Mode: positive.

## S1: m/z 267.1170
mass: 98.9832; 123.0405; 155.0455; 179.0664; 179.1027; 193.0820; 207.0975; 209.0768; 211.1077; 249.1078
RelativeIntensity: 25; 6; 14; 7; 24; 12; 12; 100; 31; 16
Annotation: No confident formula. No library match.

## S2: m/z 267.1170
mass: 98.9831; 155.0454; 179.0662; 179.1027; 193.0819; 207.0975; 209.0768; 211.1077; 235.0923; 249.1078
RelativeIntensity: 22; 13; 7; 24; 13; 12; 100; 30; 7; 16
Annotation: No confident formula. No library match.

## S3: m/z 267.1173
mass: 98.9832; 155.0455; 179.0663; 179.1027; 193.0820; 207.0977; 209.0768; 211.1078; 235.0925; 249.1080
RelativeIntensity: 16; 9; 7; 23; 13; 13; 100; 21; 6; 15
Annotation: No confident formula. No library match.

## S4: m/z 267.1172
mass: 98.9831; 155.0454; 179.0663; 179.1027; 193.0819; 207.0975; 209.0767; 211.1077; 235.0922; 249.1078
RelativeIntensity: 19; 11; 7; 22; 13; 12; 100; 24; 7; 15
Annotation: No confident formula. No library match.

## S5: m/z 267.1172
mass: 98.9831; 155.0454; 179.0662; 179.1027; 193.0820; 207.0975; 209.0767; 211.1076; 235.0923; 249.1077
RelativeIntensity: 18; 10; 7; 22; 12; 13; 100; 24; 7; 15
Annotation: No confident formula. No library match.

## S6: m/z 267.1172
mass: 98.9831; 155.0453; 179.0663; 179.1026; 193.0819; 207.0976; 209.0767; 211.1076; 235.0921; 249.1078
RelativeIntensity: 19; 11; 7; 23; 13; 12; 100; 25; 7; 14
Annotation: No confident formula. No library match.

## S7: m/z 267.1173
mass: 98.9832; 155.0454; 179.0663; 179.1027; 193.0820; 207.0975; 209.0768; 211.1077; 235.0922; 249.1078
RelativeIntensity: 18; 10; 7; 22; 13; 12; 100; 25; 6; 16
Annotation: No confident formula. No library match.

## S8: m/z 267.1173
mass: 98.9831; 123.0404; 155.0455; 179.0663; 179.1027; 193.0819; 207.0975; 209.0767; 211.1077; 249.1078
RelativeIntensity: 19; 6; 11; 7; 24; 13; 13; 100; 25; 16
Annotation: No confident formula. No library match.

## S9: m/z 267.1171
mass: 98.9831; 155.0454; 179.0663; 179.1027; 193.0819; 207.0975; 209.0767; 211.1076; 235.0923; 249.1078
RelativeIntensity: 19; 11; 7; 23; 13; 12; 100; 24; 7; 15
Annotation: No confident formula. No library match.

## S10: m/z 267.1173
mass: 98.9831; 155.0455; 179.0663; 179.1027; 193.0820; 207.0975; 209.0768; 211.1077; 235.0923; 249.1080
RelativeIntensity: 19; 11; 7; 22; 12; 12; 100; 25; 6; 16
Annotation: No confident formula. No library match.

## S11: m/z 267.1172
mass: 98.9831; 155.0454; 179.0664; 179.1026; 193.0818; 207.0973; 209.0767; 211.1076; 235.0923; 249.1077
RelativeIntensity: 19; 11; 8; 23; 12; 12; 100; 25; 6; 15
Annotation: No confident formula. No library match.

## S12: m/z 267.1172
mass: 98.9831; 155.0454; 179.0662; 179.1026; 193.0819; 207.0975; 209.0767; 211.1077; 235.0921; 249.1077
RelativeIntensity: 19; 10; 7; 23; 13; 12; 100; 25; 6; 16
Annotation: No confident formula. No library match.

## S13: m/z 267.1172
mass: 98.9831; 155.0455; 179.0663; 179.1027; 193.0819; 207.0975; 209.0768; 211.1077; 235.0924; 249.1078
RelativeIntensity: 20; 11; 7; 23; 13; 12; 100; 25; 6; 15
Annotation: No confident formula. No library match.

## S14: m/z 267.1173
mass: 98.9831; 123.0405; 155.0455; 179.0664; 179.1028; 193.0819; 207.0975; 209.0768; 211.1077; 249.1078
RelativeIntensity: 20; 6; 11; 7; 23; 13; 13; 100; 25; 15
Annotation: No confident formula. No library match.

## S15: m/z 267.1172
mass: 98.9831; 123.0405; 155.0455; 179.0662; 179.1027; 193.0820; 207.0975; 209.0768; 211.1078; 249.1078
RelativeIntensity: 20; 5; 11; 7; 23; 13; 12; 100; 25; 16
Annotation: No confident formula. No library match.

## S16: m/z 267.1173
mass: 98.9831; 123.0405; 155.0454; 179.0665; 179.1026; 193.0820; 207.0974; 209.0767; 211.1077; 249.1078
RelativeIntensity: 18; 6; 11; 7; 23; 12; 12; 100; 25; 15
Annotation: No confident formula. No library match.

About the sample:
MS platform: LTQ Orbitrap
Run type: standard
Extract: 75% methanol with 0.1% formic acid
Material: polyphenol standard compound
Data set: MSn study of polyphenol standards
